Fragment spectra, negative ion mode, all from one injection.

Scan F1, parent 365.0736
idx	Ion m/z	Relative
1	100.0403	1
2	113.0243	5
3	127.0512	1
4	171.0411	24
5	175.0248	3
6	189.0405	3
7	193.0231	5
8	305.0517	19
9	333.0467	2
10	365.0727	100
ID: Precursor loses C2H4O2 to 305.0517, C6H8O6 to 189.0405. By mass alone: 113.0243 C5H5O3-, 100.0403 C4H6NO2-. Often a marker: 113.0243 (hexuronic acid or hexose fragment); isomers are possible. Formula: undetermined. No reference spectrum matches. Collision energy 15.

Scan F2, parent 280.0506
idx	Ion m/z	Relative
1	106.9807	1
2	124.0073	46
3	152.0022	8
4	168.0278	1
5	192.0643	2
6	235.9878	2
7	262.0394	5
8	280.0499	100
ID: Tentative composition C9H14NO7S-. (p = 0.69). Collision energy 25.
Peaks: 124.0073 = C2H6NO3S-; 152.0022 = C3H6NO4S-; 235.9878 = C6H6NO7S- (C3H8 lost); 262.0394 = C9H12NO6S- (H2O lost); 280.0499 = C9H14NO7S- (precursor)

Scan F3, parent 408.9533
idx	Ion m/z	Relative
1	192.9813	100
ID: Reads as inorganic or metal-containing ion. (p = 0.80). Collision energy 25.

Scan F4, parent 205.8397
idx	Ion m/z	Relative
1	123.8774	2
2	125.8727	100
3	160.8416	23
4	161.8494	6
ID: Reads as inorganic or metal-containing ion. (p = 0.80). Collision energy 25.

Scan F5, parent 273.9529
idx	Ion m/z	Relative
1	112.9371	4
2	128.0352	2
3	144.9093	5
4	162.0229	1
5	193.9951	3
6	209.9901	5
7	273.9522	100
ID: Precursor loses SO3 to 193.9951, C5H7NO3 to 144.9093. Formula: undetermined. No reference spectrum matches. Collision energy 10.

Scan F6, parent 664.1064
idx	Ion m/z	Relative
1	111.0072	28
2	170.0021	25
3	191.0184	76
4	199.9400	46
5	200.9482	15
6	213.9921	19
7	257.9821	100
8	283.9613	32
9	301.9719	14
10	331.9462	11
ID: Reads as inorganic or metal-containing ion. (p = 0.80). Collision energy 30.

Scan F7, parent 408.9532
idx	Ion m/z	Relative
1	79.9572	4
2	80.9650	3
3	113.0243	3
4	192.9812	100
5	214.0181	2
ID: Reads as inorganic or metal-containing ion. (p = 0.80). Collision energy 30.

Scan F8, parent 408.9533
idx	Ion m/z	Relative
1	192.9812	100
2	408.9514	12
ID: Reads as inorganic or metal-containing ion. A better scan would help confirm this. (p = 0.78). Collision energy 10.

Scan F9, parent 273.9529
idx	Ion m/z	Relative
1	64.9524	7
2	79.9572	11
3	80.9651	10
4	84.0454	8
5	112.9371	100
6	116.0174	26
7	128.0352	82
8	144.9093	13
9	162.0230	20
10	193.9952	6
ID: Precursor loses C5H7NO3 to 144.9093. Formula: undetermined. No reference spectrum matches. Collision energy 30.

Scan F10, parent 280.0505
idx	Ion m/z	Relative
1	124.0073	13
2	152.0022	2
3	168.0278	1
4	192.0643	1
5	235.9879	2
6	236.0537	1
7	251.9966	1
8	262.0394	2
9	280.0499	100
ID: Tentative composition C9H14NO7S-. (p = 0.69). Collision energy 20.
Peaks: 124.0073 = C2H6NO3S-; 152.0022 = C3H6NO4S-; 235.9879 = C6H6NO7S- (C3H8 lost); 262.0394 = C9H12NO6S- (H2O lost); 280.0499 = C9H14NO7S- (precursor)

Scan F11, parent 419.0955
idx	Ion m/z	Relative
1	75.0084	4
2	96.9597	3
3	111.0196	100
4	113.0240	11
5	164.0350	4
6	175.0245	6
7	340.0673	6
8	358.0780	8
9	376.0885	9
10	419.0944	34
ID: By mass alone: 113.0240 C5H5O3-, 111.0196 C4H3N2O2-. Tentative formulas, best first: C15H19N2O12- (score 0.38, explains 96%). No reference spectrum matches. Collision energy 25.

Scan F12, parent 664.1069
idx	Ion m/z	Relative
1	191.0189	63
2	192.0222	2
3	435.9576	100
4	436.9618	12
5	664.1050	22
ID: Reads as inorganic or metal-containing ion. (p = 0.80). Collision energy 10.

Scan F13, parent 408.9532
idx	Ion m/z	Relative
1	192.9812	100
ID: Reads as inorganic or metal-containing ion. A better scan would help confirm this. (p = 0.78). Collision energy 20.

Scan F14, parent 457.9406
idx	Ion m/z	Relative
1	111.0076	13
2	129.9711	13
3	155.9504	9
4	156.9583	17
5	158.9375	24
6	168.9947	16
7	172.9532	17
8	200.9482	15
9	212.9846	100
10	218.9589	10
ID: Reads as inorganic or metal-containing ion. (p = 0.80). Collision energy 50.

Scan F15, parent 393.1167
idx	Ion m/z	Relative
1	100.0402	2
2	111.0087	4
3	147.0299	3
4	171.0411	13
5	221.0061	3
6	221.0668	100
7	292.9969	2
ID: Tentative formulas, best first: C14H21N2O11- (score 0.48, explains 84%). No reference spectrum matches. Collision energy 20.

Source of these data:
Study organism: Homo sapiens
Dataset: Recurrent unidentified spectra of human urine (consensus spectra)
